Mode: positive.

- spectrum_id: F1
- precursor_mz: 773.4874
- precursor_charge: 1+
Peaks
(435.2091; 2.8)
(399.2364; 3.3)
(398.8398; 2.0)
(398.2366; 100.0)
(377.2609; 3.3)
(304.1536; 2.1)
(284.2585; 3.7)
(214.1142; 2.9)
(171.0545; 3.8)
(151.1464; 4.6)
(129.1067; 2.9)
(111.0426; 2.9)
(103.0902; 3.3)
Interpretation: Best ion formula, uncertain: C42H66N6NaO6+. This ion alone may not settle the call. Confidence 0.79. It comes off at 1.1 min. Energy setting: 59.
Fragment ions: 398.2366: C21H33N3NaO3+; 151.1464: C11H19+

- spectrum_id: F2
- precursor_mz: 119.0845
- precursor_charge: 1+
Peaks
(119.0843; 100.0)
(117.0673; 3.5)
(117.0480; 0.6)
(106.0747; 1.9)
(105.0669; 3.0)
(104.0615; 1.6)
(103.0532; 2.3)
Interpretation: The ion is C9H11+. This scan alone may not settle the call. It comes off at 1.1 min. Energy setting: 7.

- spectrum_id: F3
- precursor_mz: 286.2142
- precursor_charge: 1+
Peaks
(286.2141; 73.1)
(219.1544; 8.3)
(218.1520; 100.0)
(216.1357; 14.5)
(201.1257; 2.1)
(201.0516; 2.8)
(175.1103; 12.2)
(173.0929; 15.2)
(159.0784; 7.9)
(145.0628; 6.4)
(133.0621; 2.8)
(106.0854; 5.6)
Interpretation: [M+H]+ of C19H27NO; probably Pentazocine, CC(C)=CCN1CCC2(C)c3cc(O)ccc3CC1C2C or a near isomer. Confidence 0.78. It comes off at 1.1 min. Energy setting: 20.
Fragment ions: 286.2141: C19H28NO+ (precursor); 218.1520: C14H20NO+ (C5H8 lost); 216.1357: C14H18NO+ (C5H10 lost); 175.1103: C12H15O+; 159.0784: C11H11O+; 145.0628: C10H9O+
Possible structures for C19H27NO [M+H]+ (probability): Pentazocine, CC(C)=CCN1CCC2(C)c3cc(O)ccc3CC1C2C (0.32); CC(C)=CCN1CCC2(C)c3cc(O)ccc3CCC2C1 (0.11); C=CC(C)(C)N1CCC2(C)CC(Cc3ccc(O)cc32)C1 (0.06); CC(C)=CCN1CCC2(C)Cc3cc(O)ccc3C1C2C (0.05); CC(C)=CCN1CCC2(C)CC(Cc3ccc(O)cc32)C1 (0.03); not listed (0.43)

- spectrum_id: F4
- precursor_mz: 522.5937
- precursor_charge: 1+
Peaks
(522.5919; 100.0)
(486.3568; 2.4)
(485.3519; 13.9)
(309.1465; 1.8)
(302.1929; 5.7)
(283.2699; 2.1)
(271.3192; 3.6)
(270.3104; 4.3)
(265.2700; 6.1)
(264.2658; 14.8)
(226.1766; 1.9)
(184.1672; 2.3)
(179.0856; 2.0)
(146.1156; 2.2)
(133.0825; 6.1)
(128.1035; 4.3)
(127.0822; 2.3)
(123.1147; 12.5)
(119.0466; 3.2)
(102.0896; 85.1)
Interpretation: Best ion formula, uncertain: C36H76N+. This scan alone may not settle the call. Much of the strong signal is not assigned to this ion. It comes off at 1.1 min. Energy setting: 39.

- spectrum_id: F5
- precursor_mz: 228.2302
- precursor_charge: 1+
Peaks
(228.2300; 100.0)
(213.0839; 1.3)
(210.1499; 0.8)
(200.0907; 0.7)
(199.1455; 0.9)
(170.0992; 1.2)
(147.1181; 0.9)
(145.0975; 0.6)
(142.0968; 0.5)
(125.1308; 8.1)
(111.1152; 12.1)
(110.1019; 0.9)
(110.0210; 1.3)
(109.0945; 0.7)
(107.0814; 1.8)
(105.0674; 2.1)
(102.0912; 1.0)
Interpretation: Best ion formula, uncertain: C14H30NO+. Confidence 0.70. It comes off at 1.1 min. Energy setting: 16.
Fragment ions: 228.2300: C14H30NO+ (precursor); 125.1308: C9H17+; 111.1152: C8H15+

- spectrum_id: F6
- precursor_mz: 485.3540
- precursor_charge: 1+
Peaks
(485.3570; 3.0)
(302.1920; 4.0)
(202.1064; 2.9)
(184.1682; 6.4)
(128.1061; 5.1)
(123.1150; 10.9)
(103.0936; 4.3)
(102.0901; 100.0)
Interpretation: [M+H]+ of C26H48N2O6; a weak lead is CC1(C)CC(OC(=O)CCC(=O)OC2CC(C)(C)N(CCO)C(C)(C)C2)CC(C)(C)N1CCO or something close to it. Likely class: Piperidines. Confidence 0.53. It comes off at 1.1 min. Energy setting: 36.
Fragment ions: 485.3570: C26H49N2O6+ (precursor); 302.1920: C15H28NO5+; 184.1682: C11H22NO+; 128.1061: C7H14NO+; 123.1150: C9H15+; 102.0901: C5H12NO+
Possible structures for C26H48N2O6 [M+H]+ (probability): CC1(C)CC(OC(=O)CCC(=O)OC2CC(C)(C)N(CCO)C(C)(C)C2)CC(C)(C)N1CCO (0.42); CCON1C(C)(C)CC(OC(=O)CCC(=O)OC2CC(C)(C)N(OCC)C(C)(C)C2)CC1(C)C (0.04); not listed (0.54)

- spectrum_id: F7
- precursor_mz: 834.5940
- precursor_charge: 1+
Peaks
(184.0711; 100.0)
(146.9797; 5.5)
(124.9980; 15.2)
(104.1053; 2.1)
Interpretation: Likely the lipid PC 40:6 (C48H84NO8P, [M+H]+). Confidence 0.85. It comes off at 1.2 min. Energy setting: 64.3.
Fragment ions: 184.0711: C5H15NO4P+; 124.9980: C2H6O4P+

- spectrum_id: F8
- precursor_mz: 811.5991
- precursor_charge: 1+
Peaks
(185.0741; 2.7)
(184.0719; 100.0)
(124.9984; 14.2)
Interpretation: Likely the lipid PC 38:4 (C46H84NO8P, [M+H]+). What was isolated is the M+1 isotope of that ion. Confidence 0.83. It comes off at 1.2 min. Energy setting: 62.

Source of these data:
Species: Homo sapiens
MS platform: Agilent 6550 QTOF
Material: follicular fluid
Method: HILIC positive mode
Clinical group: unexplained infertility
Run details: sample source: Follicular fluid; fertility status: UI
Study: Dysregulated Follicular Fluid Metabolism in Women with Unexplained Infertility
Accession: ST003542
